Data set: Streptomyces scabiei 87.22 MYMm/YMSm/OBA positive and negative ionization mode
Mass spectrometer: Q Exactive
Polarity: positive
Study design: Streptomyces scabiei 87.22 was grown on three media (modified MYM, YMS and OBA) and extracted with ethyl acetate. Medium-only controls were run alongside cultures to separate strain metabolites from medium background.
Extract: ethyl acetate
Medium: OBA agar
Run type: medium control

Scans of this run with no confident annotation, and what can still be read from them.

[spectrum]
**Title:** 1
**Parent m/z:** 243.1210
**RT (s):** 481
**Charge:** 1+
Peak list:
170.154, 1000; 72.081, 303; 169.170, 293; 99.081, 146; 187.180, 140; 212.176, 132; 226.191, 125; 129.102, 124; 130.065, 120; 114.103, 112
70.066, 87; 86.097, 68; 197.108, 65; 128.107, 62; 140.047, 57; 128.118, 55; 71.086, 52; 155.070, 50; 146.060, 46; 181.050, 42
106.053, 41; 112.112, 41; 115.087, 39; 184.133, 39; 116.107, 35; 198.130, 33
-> By mass alone: 130.065 C9H8N+, 128.118 C6H14N3+, 114.103 C5H12N3+, 99.081 C6H11O+, 86.097 C5H12N+. No confident formula. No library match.

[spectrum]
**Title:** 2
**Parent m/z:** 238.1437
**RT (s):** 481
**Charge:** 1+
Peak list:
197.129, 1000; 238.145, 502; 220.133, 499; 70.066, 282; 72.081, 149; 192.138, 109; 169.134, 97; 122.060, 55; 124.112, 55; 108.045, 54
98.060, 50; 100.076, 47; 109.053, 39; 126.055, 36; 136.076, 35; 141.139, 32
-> Best ion formula, uncertain: C13H20NO3+. (p = 0.63).
Peak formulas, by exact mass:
  70.066 C4H8N+
  72.081 C4H10N+
  98.060 C5H8NO+
  100.076 C5H10NO+
  108.045 C6H6NO+
  122.060 C7H8NO+
  124.112 C8H14N+
  192.138 C12H18NO+ (loss of CH2O2)
  220.133 C13H18NO2+ (loss of H2O)
  238.145 C13H20NO3+ (precursor)

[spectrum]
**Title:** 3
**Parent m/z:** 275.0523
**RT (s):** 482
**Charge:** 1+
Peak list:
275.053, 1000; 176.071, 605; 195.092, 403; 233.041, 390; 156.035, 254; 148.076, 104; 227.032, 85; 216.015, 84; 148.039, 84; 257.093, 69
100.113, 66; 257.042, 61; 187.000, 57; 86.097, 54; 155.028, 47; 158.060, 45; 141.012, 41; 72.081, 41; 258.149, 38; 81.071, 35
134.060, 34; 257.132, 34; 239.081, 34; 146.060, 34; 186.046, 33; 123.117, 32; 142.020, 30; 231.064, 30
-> Neutral losses: H2O to 257.042, C2H2O to 233.041. By mass alone: 72.081 C4H10N+. No confident formula. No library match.

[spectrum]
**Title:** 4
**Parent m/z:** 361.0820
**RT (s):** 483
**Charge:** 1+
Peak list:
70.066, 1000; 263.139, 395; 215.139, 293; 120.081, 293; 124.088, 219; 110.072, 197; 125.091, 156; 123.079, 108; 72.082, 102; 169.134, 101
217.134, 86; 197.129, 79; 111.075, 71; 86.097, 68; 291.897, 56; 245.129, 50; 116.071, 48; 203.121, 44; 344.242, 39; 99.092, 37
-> By mass alone: 120.081 C8H10N+, 110.072 C5H8N3+, 86.097 C5H12N+. Often a marker: 120.081 (phenylalanine immonium), 110.072 (histidine immonium); isomers are possible. No confident formula. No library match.

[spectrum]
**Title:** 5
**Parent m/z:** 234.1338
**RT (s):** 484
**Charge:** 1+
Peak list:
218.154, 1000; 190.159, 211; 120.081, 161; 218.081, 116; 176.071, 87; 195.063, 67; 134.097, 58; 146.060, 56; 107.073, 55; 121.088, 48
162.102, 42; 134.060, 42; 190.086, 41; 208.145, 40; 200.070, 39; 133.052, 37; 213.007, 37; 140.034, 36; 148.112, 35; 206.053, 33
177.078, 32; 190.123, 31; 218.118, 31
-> No confident formula. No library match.

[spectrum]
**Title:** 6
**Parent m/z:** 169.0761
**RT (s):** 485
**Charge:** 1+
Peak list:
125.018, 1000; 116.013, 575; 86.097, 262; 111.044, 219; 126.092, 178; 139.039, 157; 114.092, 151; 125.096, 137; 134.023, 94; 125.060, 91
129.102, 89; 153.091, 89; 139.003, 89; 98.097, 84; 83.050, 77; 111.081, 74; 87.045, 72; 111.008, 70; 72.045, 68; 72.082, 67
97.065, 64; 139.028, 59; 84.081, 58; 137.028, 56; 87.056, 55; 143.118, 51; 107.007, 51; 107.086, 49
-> Best ion formula, uncertain: C11H9N2+. May be an in-source fragment. Much of the strong signal is not assigned to this ion.

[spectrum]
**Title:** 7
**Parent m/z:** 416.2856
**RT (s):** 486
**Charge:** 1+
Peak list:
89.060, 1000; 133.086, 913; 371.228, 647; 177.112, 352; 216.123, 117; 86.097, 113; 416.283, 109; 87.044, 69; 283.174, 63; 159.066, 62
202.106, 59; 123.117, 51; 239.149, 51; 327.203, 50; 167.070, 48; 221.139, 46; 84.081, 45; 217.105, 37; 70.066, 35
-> C18H42NO9+; most likely C18H38O9 as [M+NH4]+. No structure assigned. (p = 0.81).
Peak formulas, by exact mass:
  87.044 C4H7O2+
  89.060 C4H9O2+
  123.117 C9H15+
  133.086 C6H13O3+
  159.066 C7H11O4+
  167.070 C9H11O3+
  177.112 C8H17O4+
  216.123 C10H18NO4+
  221.139 C10H21O5+
  239.149 C10H23O6+
  327.203 C14H31O8+ (loss of C4H11NO)
  371.228 C16H35O9+ (loss of C2H7N)
  416.283 C18H42NO9+ (precursor)
Possible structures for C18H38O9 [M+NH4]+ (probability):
  0.41 3,6,9,12,15,18,21,24-octaoxahexacosan-1-ol, CCOCCOCCOCCOCCOCCOCCOCCOCCO
  0.59 not listed

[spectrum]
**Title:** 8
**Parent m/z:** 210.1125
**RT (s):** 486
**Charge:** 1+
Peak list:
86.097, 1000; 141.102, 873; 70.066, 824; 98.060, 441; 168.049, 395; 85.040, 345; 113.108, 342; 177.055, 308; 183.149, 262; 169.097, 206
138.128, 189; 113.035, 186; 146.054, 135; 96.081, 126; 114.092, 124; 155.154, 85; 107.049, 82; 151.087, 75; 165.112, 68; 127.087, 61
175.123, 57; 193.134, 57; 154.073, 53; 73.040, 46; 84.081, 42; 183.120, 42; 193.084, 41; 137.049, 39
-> Best ion formula, uncertain: C11H16NO3+. Much of the strong signal is not assigned to this ion.

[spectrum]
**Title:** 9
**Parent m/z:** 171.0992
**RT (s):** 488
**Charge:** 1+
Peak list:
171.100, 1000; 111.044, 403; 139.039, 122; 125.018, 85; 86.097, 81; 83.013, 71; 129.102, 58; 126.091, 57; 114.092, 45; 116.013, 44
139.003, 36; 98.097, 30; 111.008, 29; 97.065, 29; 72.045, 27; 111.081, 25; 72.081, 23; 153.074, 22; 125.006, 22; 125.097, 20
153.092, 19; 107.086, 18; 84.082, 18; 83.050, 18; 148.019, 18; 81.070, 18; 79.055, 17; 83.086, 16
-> By mass alone: 129.102 C6H13N2O+, 126.091 C7H12NO+, 114.092 C6H12NO+, 111.044 C6H7O2+, 98.097 C6H12N+, 97.065 C6H9O+. No confident formula. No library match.

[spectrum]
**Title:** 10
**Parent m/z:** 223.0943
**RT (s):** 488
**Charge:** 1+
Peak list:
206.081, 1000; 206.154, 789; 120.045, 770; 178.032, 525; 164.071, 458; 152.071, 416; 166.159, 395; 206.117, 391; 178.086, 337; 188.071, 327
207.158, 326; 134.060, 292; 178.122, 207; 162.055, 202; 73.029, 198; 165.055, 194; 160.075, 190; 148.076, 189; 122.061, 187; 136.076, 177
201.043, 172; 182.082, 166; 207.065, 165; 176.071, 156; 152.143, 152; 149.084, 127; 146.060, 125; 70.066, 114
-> By mass alone: 152.071 C8H10NO2+, 148.076 C9H10NO+. No confident formula. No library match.

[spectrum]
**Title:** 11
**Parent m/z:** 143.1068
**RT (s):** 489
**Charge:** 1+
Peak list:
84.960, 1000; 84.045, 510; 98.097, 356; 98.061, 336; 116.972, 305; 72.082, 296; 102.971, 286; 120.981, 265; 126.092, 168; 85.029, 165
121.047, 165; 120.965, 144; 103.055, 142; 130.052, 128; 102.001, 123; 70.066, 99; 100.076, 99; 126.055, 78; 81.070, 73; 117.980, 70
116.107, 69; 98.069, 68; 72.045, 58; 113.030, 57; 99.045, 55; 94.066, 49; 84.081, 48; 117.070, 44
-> Best ion formula, uncertain: C8H15O2+. Much of the strong signal is not assigned to this ion.

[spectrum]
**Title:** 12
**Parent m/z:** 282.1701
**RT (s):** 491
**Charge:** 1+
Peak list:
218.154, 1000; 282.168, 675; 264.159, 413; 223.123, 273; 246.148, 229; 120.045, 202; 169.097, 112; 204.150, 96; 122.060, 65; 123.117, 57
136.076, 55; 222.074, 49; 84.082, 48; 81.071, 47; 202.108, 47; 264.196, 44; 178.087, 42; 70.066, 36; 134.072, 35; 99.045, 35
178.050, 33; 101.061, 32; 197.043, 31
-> Neutral losses: H2O to 264.159, CH2O2 + H2O to 218.154. Candidate ion formulas, none certain: C15H24NO4+ 0.93. If right, neutral C15H23NO4, [M+H]+. Under C15H24NO4+: peaks explained: 264.159 C15H22NO3+, 218.154 C14H20NO+, 202.108 C9H16NO4+, 178.087 C10H12NO2+, 136.076 C8H10NO+, 123.117 C9H15+, 122.060 C7H8NO+, 120.045 C7H6NO+, 84.082 C5H10N+, 81.071 C6H9+. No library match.

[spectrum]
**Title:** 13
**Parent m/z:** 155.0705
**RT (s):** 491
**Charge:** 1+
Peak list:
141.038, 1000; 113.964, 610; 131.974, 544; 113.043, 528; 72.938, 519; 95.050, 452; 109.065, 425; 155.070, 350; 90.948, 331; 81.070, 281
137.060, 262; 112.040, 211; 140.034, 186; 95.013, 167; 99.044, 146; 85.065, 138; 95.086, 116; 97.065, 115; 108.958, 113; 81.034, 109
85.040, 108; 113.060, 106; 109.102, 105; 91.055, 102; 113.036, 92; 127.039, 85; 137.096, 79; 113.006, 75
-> Composition C8H11O3+; not identified further. Much of the strong signal is not assigned to this ion.

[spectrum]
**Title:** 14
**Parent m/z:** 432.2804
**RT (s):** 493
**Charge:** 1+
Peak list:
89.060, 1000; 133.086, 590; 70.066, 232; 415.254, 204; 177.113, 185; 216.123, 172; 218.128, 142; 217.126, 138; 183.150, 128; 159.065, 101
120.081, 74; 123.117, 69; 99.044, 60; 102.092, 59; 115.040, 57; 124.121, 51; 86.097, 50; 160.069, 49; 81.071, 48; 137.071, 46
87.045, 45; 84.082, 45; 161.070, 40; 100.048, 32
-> Best ion formula, uncertain: C18H42NO10+. (p = 0.61).
Peak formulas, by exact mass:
  70.066 C4H8N+
  81.071 C6H9+
  84.082 C5H10N+
  86.097 C5H12N+
  87.045 C4H7O2+
  89.060 C4H9O2+
  99.044 C5H7O2+
  102.092 C5H12NO+
  115.040 C5H7O3+
  120.081 C8H10N+
  123.117 C9H15+
  133.086 C6H13O3+
  159.065 C7H11O4+
  177.113 C8H17O4+
  216.123 C10H18NO4+
  415.254 C18H39O10+ (loss of NH3)

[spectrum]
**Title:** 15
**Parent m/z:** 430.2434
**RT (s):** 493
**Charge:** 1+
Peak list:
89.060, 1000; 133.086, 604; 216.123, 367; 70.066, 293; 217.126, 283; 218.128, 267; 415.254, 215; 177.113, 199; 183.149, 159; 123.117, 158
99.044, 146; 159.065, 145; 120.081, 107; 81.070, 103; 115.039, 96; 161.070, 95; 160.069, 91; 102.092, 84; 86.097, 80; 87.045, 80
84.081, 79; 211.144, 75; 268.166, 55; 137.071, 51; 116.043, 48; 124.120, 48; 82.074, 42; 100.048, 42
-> Best ion formula, uncertain: C21H36NO8+. This spectrum alone may not be enough to confirm it. (p = 0.57).
Peak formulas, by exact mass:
  81.070 C6H9+
  87.045 C4H7O2+
  89.060 C4H9O2+
  99.044 C5H7O2+
  115.039 C5H7O3+
  123.117 C9H15+
  133.086 C6H13O3+
  159.065 C7H11O4+
  177.113 C8H17O4+
  216.123 C10H18NO4+

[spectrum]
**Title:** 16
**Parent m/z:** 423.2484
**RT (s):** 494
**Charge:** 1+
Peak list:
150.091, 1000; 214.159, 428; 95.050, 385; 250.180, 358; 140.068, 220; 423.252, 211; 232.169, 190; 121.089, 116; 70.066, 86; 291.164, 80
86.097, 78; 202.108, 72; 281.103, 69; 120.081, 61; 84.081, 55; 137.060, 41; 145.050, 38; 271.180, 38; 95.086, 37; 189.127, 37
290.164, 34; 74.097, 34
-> Best ion formula, uncertain: C22H35N2O6+. A better scan would help confirm this. (p = 0.82).
Peak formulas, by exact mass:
  70.066 C4H8N+
  84.081 C5H10N+
  86.097 C5H12N+
  95.050 C6H7O+
  120.081 C8H10N+
  121.089 C8H11N+•
  137.060 C8H9O2+
  150.091 C9H12NO+
  202.108 C9H16NO4+
  214.159 C15H20N+
  250.180 C15H24NO2+
  281.103 C14H17O6+
  423.252 C22H35N2O6+ (precursor)

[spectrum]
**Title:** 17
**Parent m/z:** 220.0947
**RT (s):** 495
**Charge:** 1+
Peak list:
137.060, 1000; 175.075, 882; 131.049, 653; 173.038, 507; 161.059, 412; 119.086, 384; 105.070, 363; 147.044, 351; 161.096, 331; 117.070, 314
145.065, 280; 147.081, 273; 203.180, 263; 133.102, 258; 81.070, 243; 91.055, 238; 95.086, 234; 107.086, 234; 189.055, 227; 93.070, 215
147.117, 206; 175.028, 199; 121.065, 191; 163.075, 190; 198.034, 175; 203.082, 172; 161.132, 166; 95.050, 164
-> By mass alone: 121.065 C8H9O+, 119.086 C9H11+, 107.086 C8H11+, 105.070 C8H9+, 95.086 C7H11+, 95.050 C6H7O+, 93.070 C7H9+, 91.055 C7H7+, 81.070 C6H9+. Often a marker: 91.055 (benzyl or tropylium); isomers are possible. No confident formula. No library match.

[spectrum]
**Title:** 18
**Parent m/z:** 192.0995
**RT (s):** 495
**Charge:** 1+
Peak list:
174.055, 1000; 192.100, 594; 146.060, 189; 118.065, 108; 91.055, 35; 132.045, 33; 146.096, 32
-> By mass alone: 146.060 C9H8NO+, 118.065 C8H8N+. No confident formula. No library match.

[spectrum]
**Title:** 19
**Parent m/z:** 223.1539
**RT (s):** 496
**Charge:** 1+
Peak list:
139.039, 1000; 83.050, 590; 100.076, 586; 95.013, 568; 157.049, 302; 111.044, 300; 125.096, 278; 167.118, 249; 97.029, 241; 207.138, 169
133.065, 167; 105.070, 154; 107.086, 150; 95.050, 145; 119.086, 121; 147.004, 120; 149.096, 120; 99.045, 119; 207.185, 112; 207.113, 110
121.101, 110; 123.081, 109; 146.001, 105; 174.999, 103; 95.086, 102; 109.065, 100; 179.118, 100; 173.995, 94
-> Best ion formula, uncertain: C10H23O5+.
